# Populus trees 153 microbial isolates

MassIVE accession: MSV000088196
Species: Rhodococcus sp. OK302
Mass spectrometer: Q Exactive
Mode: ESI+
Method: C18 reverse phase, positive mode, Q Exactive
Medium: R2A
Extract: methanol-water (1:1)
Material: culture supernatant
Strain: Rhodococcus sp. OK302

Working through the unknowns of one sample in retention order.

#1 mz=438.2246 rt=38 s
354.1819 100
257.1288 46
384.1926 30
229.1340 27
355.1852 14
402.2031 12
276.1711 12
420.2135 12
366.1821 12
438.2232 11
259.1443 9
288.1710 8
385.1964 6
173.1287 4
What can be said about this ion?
C21H32N3O7+; most likely C21H31N3O7 as [M+H]+. No structure assigned.
Assigned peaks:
- 438.2232 = precursor
- 420.2135 = C21H30N3O6+ loss of H2O
- 402.2031 = C21H28N3O5+ loss of 2 H2O
- 384.1926 = C21H26N3O4+ loss of 3 H2O
- 366.1821 = C21H24N3O3+ loss of H8O4
- 354.1819 = C20H24N3O3+ loss of CH8O4
- 288.1710 = C16H22N3O2+
- 276.1711 = C15H22N3O2+
- 259.1443 = C15H19N2O2+
- 257.1288 = C15H17N2O2+
- 229.1340 = C14H17N2O+

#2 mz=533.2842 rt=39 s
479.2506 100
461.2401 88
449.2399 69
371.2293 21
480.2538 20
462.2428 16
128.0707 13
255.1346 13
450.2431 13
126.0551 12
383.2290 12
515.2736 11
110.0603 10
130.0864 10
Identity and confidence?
Precursor loses H2O to 515.2736. Low-mass fragments fit 130.0864 C6H12NO2+, 128.0707 C6H10NO2+, 126.0551 C6H8NO2+, 110.0603 C6H8NO+.

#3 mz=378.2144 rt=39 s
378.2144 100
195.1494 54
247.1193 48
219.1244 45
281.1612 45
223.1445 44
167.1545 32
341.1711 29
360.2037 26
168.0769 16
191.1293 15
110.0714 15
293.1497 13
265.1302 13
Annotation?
Best ion formula, uncertain: C18H28N5O4+.
Assigned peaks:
- 378.2144 = precursor
- 360.2037 = C18H26N5O3+ loss of H2O
- 293.1497 = C15H21N2O4+ loss of C3H7N3
- 281.1612 = C13H21N4O3+ loss of C5H7NO
- 265.1302 = C12H17N4O3+
- 247.1193 = C12H15N4O2+
- 223.1445 = C12H19N2O2+
- 219.1244 = C11H15N4O+
- 195.1494 = C11H19N2O+
- 191.1293 = C10H15N4+
- 168.0769 = C7H10N3O2+
- 167.1545 = C10H19N2+
- 110.0714 = C5H8N3+

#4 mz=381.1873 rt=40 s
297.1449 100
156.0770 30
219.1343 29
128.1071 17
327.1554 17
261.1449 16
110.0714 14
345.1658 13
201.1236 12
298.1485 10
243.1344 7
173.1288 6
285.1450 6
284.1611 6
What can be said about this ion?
C15H29N2O9+; most likely C15H28N2O9 as [M+H]+. No structure assigned.
Assigned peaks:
- 345.1658 = C15H25N2O7+ loss of 2 H2O
- 327.1554 = C15H23N2O6+ loss of 3 H2O
- 297.1449 = C14H21N2O5+ loss of CH8O4
- 285.1450 = C13H21N2O5+ loss of C2H8O4
- 261.1449 = C11H21N2O5+
- 243.1344 = C11H19N2O4+
- 219.1343 = C9H19N2O4+
- 201.1236 = C9H17N2O3+
- 173.1288 = C8H17N2O2+
- 128.1071 = C7H14NO+

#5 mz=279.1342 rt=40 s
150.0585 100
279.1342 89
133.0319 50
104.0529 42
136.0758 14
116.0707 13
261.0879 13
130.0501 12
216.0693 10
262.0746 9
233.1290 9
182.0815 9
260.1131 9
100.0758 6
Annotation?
Best ion formula, uncertain: C14H19N2O4+. May be an in-source fragment. Some main peaks are unassigned, so the spectrum may be mixed.

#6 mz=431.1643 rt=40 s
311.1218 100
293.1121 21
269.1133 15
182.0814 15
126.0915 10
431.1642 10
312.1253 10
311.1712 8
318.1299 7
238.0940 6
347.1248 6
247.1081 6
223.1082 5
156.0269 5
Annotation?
Best ion formula, uncertain: C18H27N2O10+. A better scan would help confirm this.
Assigned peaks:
- 431.1642 = precursor
- 347.1248 = C17H19N2O6+ loss of CH8O4
- 269.1133 = C12H17N2O5+
- 247.1081 = C13H15N2O3+
- 223.1082 = C11H15N2O3+
- 182.0814 = C9H12NO3+
- 126.0915 = C7H12NO+

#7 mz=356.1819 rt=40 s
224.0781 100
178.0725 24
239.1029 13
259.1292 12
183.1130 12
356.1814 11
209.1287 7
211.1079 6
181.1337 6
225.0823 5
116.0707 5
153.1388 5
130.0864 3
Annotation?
C16H26N3O6+; most likely C16H25N3O6 as [M+H]+. No structure assigned.

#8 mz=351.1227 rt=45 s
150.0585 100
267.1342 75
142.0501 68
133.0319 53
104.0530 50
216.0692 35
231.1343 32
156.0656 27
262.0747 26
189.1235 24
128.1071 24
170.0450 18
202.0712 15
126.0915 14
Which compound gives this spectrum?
Best ion formula, uncertain: C13H23N2O7S+. Class: Carboxylic acids and derivatives.
Assigned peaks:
- 267.1342 = C13H19N2O4+ loss of H4O3S
- 262.0747 = C10H16NO5S+ loss of C3H7NO2
- 231.1343 = C10H19N2O4+
- 216.0692 = C9H14NO3S+
- 202.0712 = C8H12NO5+
- 189.1235 = C8H17N2O3+
- 170.0450 = C7H8NO4+
- 156.0656 = C7H10NO3+
- 150.0585 = C5H12NO2S+
- 142.0501 = C6H8NO3+
- 133.0319 = C5H9O2S+
- 128.1071 = C7H14NO+
- 126.0915 = C7H12NO+
- 104.0530 = C4H10NS+

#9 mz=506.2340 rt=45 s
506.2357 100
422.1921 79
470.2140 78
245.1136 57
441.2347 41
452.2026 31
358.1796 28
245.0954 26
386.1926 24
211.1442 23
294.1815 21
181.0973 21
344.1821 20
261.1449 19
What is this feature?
C21H36N3O11+; most likely C21H35N3O11 as [M+H]+. No structure assigned. A better scan would help confirm this.
Assigned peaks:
- 506.2357 = precursor
- 470.2140 = C21H32N3O9+ loss of 2 H2O
- 452.2026 = C21H30N3O8+ loss of 3 H2O
- 422.1921 = C20H28N3O7+ loss of CH8O4
- 386.1926 = C17H28N3O7+
- 344.1821 = C15H26N3O6+
- 294.1815 = C15H24N3O3+
- 261.1449 = C11H21N2O5+
- 245.1136 = C10H17N2O5+
- 245.0954 = C18H13O+
- 211.1442 = C11H19N2O2+
- 181.0973 = C9H13N2O2+

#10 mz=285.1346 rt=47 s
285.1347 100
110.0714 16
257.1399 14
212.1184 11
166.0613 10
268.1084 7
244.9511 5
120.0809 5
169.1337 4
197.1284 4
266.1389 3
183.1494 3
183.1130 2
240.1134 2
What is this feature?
[M+H]+ of C15H16N4O2; a weak lead is CYCLO(-HIS-PHE), O=C1NC(Cc2cnc[nH]2)C(=O)NC1Cc1ccccc1 or something close to it. Class: Carboxylic acids and derivatives.
Assigned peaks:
- 285.1347 = precursor
- 268.1084 = C15H14N3O2+ loss of NH3
- 257.1399 = C14H17N4O+ loss of CO
- 240.1134 = C14H14N3O+ loss of CH3NO
- 212.1184 = C13H14N3+ loss of C2H3NO2
- 166.0613 = C7H8N3O2+
- 110.0714 = C5H8N3+
Candidates, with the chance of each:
- CYCLO(-HIS-PHE), O=C1NC(Cc2cnc[nH]2)C(=O)NC1Cc1ccccc1 as [M+H]+ (0.62)
- Phe-his, NC(Cc1ccccc1)C(=O)NC(Cc1cnc[nH]1)C(=O)O as [M+H-H2O]+ (0.07)
- none of these (0.31)

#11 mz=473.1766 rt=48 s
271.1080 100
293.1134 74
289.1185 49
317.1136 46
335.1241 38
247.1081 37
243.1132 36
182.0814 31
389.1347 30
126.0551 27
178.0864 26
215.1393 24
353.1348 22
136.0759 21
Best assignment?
C20H29N2O11+; most likely C20H28N2O11 as [M+H]+. No structure assigned.
Assigned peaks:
- 389.1347 = C19H21N2O7+ loss of CH8O4
- 353.1348 = C16H21N2O7+
- 335.1241 = C16H19N2O6+
- 293.1134 = C14H17N2O5+
- 289.1185 = C15H17N2O4+
- 247.1081 = C13H15N2O3+
- 243.1132 = C14H15N2O2+
- 215.1393 = C10H19N2O3+
- 182.0814 = C9H12NO3+
- 178.0864 = C10H12NO2+
- 136.0759 = C8H10NO+
- 126.0551 = C6H8NO2+

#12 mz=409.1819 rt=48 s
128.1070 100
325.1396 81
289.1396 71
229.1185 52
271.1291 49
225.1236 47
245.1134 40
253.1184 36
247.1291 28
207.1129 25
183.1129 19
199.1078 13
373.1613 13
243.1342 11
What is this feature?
C16H29N2O10+; most likely C16H28N2O10 as [M+H]+. No structure assigned.
Assigned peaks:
- 373.1613 = C16H25N2O8+ loss of 2 H2O
- 325.1396 = C15H21N2O6+ loss of CH8O4
- 289.1396 = C12H21N2O6+
- 271.1291 = C12H19N2O5+
- 247.1291 = C10H19N2O5+
- 245.1134 = C10H17N2O5+
- 243.1342 = C11H19N2O4+
- 229.1185 = C10H17N2O4+
- 225.1236 = C11H17N2O3+
- 207.1129 = C11H15N2O2+
- 199.1078 = C9H15N2O3+
- 183.1129 = C9H15N2O2+
- 128.1070 = C7H14NO+

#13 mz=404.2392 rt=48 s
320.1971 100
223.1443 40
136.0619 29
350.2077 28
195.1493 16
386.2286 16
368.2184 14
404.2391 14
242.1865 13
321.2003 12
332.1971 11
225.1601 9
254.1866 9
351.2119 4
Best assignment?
C18H34N3O7+; most likely C18H33N3O7 as [M+H]+. No structure assigned.
Assigned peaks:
- 404.2391 = precursor
- 386.2286 = C18H32N3O6+ loss of H2O
- 368.2184 = C18H30N3O5+ loss of 2 H2O
- 350.2077 = C18H28N3O4+ loss of 3 H2O
- 332.1971 = C18H26N3O3+ loss of H8O4
- 320.1971 = C17H26N3O3+ loss of CH8O4
- 254.1866 = C13H24N3O2+
- 242.1865 = C12H24N3O2+
- 225.1601 = C12H21N2O2+
- 223.1443 = C12H19N2O2+
- 195.1493 = C11H19N2O+

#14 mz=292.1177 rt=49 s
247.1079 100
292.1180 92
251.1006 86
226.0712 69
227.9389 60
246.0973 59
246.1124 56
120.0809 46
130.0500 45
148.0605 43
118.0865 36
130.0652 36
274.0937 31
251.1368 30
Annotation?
Best ion formula, uncertain: C15H18NO5+. A better scan would help confirm this.
Assigned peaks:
- 292.1180 = precursor
- 246.1124 = C14H16NO3+ loss of CH2O2
- 226.0712 = C10H12NO5+ loss of C5H6
- 148.0605 = C5H10NO4+
- 130.0652 = C9H8N+
- 130.0500 = C5H8NO3+
- 118.0865 = C5H12NO2+
Candidates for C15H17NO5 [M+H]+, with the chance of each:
- O=C(O)CC=CCC(=O)NC(Cc1ccccc1)C(=O)O (in silico) (0.10)
- none of these (0.90)

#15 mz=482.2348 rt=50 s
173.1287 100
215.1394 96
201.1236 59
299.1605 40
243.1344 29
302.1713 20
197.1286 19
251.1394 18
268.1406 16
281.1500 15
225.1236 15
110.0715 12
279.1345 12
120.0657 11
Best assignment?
Best ion formula, uncertain: C19H36N3O11+.
Assigned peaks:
- 302.1713 = C13H24N3O5+
- 299.1605 = C14H23N2O5+
- 251.1394 = C13H19N2O3+
- 243.1344 = C11H19N2O4+
- 225.1236 = C11H17N2O3+
- 215.1394 = C10H19N2O3+
- 201.1236 = C9H17N2O3+
- 197.1286 = C10H17N2O2+
- 173.1287 = C8H17N2O2+
- 110.0715 = C5H8N3+

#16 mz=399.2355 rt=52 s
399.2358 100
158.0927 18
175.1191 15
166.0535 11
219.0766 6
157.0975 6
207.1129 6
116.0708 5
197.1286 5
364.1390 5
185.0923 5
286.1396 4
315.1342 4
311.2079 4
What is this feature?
C17H31N6O5+; most likely C17H30N6O5 as [M+H]+. No structure assigned. A better scan would help confirm this.
Assigned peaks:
- 399.2358 = precursor
- 311.2079 = C15H27N4O3+ loss of C2H4N2O2
- 286.1396 = C12H20N3O5+
- 219.0766 = C11H11N2O3+
- 207.1129 = C11H15N2O2+
- 197.1286 = C10H17N2O2+
- 185.0923 = C8H13N2O3+
- 175.1191 = C6H15N4O2+
- 166.0535 = C11H6N2+•
- 158.0927 = C6H12N3O2+
- 157.0975 = C7H13N2O2+
- 116.0708 = C5H10NO2+

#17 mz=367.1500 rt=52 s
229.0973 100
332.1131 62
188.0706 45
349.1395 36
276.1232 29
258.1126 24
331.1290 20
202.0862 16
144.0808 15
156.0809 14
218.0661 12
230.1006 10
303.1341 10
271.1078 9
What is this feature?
Likely 1-beta-D-Glucopyranosyl-L-tryptophan, NC(Cc1cn(C2OC(CO)C(O)C(O)C2O)c2ccccc12)C(=O)O or a close isomer (C17H22N2O7, [M+H]+).
Assigned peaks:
- 349.1395 = C17H21N2O6+ loss of H2O
- 332.1131 = C17H18NO6+ loss of H2O + NH3
- 331.1290 = C17H19N2O5+ loss of 2 H2O
- 303.1341 = C16H19N2O4+ loss of CH2O2 + H2O
- 276.1232 = C15H18NO4+ loss of C2H5NO3
- 271.1078 = C15H15N2O3+ loss of C2H8O4
- 258.1126 = C15H16NO3+
- 229.0973 = C13H13N2O2+
- 218.0661 = C8H12NO6+
- 202.0862 = C12H12NO2+
- 188.0706 = C11H10NO2+
- 156.0809 = C11H10N+
- 144.0808 = C10H10N+
Candidates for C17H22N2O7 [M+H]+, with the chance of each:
- Tryptophan 2-C-mannoside, NC(Cc1c(C2OC(CO)C(O)C(O)C2O)[nH]c2ccccc12)C(=O)O (0.30)
- 1-beta-D-Glucopyranosyl-L-tryptophan, NC(Cc1cn(C2OC(CO)C(O)C(O)C2O)c2ccccc12)C(=O)O (0.22)
- O=C(O)C1Cc2c([nH]c3ccccc23)C(C(O)C(O)C(O)C(O)CO)N1 (0.03)
- none of these (0.45)

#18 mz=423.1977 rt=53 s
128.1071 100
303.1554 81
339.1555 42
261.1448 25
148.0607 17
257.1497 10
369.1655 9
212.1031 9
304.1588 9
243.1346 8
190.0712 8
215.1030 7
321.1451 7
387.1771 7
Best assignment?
[M+H]+ of C17H30N2O10; a weak lead is N-Fructosyl isoleucylglutamate, CCC(C)C(NCC1(O)OCC(O)C(O)C1O)C(=O)NC(CCC(=O)O)C(=O)O or something close to it.
Assigned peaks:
- 387.1771 = C17H27N2O8+ loss of 2 H2O
- 369.1655 = C17H25N2O7+ loss of 3 H2O
- 339.1555 = C16H23N2O6+ loss of CH8O4
- 321.1451 = C16H21N2O5+
- 303.1554 = C13H23N2O6+
- 261.1448 = C11H21N2O5+
- 257.1497 = C12H21N2O4+
- 243.1346 = C11H19N2O4+
- 215.1030 = C9H15N2O4+
- 190.0712 = C7H12NO5+
- 148.0607 = C5H10NO4+
- 128.1071 = C7H14NO+

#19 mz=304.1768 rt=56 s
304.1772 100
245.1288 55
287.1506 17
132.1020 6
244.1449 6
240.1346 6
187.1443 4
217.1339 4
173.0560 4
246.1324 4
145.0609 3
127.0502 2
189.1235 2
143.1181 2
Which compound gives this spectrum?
[M+H]+ of C15H21N5O2; a weak lead is N=C(N)NCCCC1NC(=O)C(Cc2ccccc2)NC1=O or something close to it. Class: Carboxylic acids and derivatives.
Assigned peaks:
- 304.1772 = precursor
- 287.1506 = C15H19N4O2+ loss of NH3
- 245.1288 = C14H17N2O2+ loss of CH5N3
- 244.1449 = C14H18N3O+ loss of CH4N2O
- 217.1339 = C13H17N2O+ loss of C2H5N3O
- 187.1443 = C9H19N2O2+
- 132.1020 = C6H14NO2+
- 127.0502 = C5H7N2O2+
Candidates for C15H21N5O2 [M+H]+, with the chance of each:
- N=C(N)NCCCC1NC(=O)C(Cc2ccccc2)NC1=O (0.63)
- none of these (0.37)

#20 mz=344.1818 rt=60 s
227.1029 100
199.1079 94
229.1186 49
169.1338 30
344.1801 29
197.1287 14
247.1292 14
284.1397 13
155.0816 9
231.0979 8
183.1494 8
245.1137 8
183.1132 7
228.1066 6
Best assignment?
[M+H]+ of C15H25N3O6; a weak lead is Pro-Glu-Val, CC(C)C(NC(=O)C(CCC(=O)O)NC(=O)C1CCCN1)C(=O)O or something close to it.
Assigned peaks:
- 344.1801 = precursor
- 247.1292 = C10H19N2O5+ loss of C5H7NO
- 245.1137 = C10H17N2O5+ loss of C5H9NO
- 231.0979 = C9H15N2O5+
- 229.1186 = C10H17N2O4+
- 227.1029 = C10H15N2O4+
- 199.1079 = C9H15N2O3+
- 197.1287 = C10H17N2O2+
- 183.1494 = C10H19N2O+
- 183.1132 = C9H15N2O2+
- 169.1338 = C9H17N2O+
- 155.0816 = C7H11N2O2+

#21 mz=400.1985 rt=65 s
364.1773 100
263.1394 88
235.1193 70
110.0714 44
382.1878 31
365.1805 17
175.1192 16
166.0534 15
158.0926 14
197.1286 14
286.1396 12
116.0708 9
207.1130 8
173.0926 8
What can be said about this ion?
[M+H]+ of C20H25N5O4; a weak lead is NC(Cc1cnc[nH]1)C(=O)N1CCCC1C(=O)NC(Cc1ccccc1)C(=O)O or something close to it. Class: Polypeptides.
Assigned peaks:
- 382.1878 = C20H24N5O3+ loss of H2O
- 364.1773 = C20H22N5O2+ loss of 2 H2O
- 263.1394 = C14H19N2O3+
- 235.1193 = C11H15N4O2+
- 207.1130 = C11H15N2O2+
- 197.1286 = C10H17N2O2+
- 175.1192 = C6H15N4O2+
- 173.0926 = C7H13N2O3+
- 166.0534 = C11H6N2+•
- 158.0926 = C6H12N3O2+
- 116.0708 = C5H10NO2+
- 110.0714 = C5H8N3+
Candidates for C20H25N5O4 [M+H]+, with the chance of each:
- NC(Cc1cnc[nH]1)C(=O)N1CCCC1C(=O)NC(Cc1ccccc1)C(=O)O (0.61)
- none of these (0.39)

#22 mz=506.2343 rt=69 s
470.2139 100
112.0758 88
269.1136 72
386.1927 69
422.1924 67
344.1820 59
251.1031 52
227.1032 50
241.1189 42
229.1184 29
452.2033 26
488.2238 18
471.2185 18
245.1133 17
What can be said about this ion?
C21H36N3O11+; most likely C21H35N3O11 as [M+H]+. No structure assigned.
Assigned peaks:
- 488.2238 = C21H34N3O10+ loss of H2O
- 470.2139 = C21H32N3O9+ loss of 2 H2O
- 452.2033 = C21H30N3O8+ loss of 3 H2O
- 422.1924 = C20H28N3O7+ loss of CH8O4
- 386.1927 = C17H28N3O7+
- 344.1820 = C15H26N3O6+
- 269.1136 = C12H17N2O5+
- 251.1031 = C12H15N2O4+
- 245.1133 = C10H17N2O5+
- 241.1189 = C11H17N2O4+
- 229.1184 = C10H17N2O4+
- 227.1032 = C10H15N2O4+
- 112.0758 = C6H10NO+

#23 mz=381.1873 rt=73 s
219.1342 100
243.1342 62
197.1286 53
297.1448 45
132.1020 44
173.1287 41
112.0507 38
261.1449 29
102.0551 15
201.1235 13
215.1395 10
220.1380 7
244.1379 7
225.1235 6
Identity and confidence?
C15H29N2O9+; most likely C15H28N2O9 as [M+H]+. No structure assigned.
Assigned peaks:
- 297.1448 = C14H21N2O5+ loss of CH8O4
- 261.1449 = C11H21N2O5+
- 243.1342 = C11H19N2O4+
- 219.1342 = C9H19N2O4+
- 215.1395 = C10H19N2O3+
- 201.1235 = C9H17N2O3+
- 197.1286 = C10H17N2O2+
- 173.1287 = C8H17N2O2+
- 132.1020 = C6H14NO2+
- 102.0551 = C4H8NO2+

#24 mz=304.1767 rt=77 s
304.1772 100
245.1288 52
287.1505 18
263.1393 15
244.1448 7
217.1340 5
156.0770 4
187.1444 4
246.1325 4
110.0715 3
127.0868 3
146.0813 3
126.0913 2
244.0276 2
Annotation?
C15H22N5O2+; most likely C15H21N5O2 as [M+H]+. No structure assigned.
Assigned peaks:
- 304.1772 = precursor
- 287.1505 = C15H19N4O2+ loss of NH3
- 245.1288 = C14H17N2O2+ loss of CH5N3
- 244.1448 = C14H18N3O+ loss of CH4N2O
- 217.1340 = C13H17N2O+ loss of C2H5N3O
- 187.1444 = C9H19N2O2+
- 156.0770 = C6H10N3O2+
- 127.0868 = C6H11N2O+
- 126.0913 = C7H12NO+
- 110.0715 = C5H8N3+
Candidates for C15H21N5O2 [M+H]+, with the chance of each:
- N=C(N)NCCCC1NC(=O)C(Cc2ccccc2)NC1=O (0.46)
- none of these (0.54)

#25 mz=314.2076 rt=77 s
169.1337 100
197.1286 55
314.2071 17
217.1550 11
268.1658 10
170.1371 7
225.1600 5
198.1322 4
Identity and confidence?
Likely Pro-Val-Val, CC(C)C(NC(=O)C(NC(=O)C1CCCN1)C(C)C)C(=O)O or a close isomer (C15H27N3O4, [M+H]+). Class: Polypeptides.
Assigned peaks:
- 314.2071 = precursor
- 268.1658 = C13H22N3O3+ loss of C2H6O
- 225.1600 = C12H21N2O2+ loss of C3H7NO2
- 217.1550 = C10H21N2O3+ loss of C5H7NO
- 197.1286 = C10H17N2O2+
- 169.1337 = C9H17N2O+
Candidates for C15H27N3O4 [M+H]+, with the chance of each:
- Pro-Val-Val, CC(C)C(NC(=O)C(NC(=O)C1CCCN1)C(C)C)C(=O)O (0.78)
- none of these (0.22)

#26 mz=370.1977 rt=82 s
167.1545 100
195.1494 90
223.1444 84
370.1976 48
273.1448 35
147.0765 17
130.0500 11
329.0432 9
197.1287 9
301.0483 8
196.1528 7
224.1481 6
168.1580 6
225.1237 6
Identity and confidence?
C17H28N3O6+; most likely C17H27N3O6 as [M+H]+. No structure assigned.
Assigned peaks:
- 370.1976 = precursor
- 273.1448 = C12H21N2O5+ loss of C5H7NO
- 225.1237 = C11H17N2O3+
- 223.1444 = C12H19N2O2+
- 197.1287 = C10H17N2O2+
- 195.1494 = C11H19N2O+
- 167.1545 = C10H19N2+
- 147.0765 = C5H11N2O3+
- 130.0500 = C5H8NO3+

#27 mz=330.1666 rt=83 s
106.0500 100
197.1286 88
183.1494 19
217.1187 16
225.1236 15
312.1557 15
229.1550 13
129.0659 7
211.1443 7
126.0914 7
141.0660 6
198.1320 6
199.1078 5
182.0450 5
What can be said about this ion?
C14H24N3O6+; most likely C14H23N3O6 as [M+H]+. No structure assigned.
Assigned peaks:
- 312.1557 = C14H22N3O5+ loss of H2O
- 229.1550 = C11H21N2O3+
- 225.1236 = C11H17N2O3+
- 217.1187 = C9H17N2O4+
- 211.1443 = C11H19N2O2+
- 199.1078 = C9H15N2O3+
- 197.1286 = C10H17N2O2+
- 183.1494 = C10H19N2O+
- 182.0450 = C8H8NO4+
- 141.0660 = C6H9N2O2+
- 129.0659 = C5H9N2O2+
- 126.0914 = C7H12NO+
- 106.0500 = C3H8NO3+

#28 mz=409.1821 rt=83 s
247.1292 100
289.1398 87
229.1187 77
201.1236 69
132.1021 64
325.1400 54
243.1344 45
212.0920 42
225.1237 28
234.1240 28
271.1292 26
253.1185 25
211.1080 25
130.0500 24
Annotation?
C16H29N2O10+; most likely C16H28N2O10 as [M+H]+. No structure assigned.
Assigned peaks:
- 325.1400 = C15H21N2O6+ loss of CH8O4
- 289.1398 = C12H21N2O6+
- 271.1292 = C12H19N2O5+
- 247.1292 = C10H19N2O5+
- 243.1344 = C11H19N2O4+
- 229.1187 = C10H17N2O4+
- 225.1237 = C11H17N2O3+
- 212.0920 = C10H14NO4+
- 211.1080 = C10H15N2O3+
- 201.1236 = C9H17N2O3+
- 132.1021 = C6H14NO2+
- 130.0500 = C5H8NO3+

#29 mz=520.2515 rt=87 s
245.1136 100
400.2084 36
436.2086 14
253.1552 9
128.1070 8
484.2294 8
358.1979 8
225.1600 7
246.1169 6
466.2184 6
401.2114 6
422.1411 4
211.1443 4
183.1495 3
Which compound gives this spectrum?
Low-mass fragments fit 128.1070 C7H14NO+. Formula candidates: C23H42N3O6S2+ (score 0.43, explains 100%).
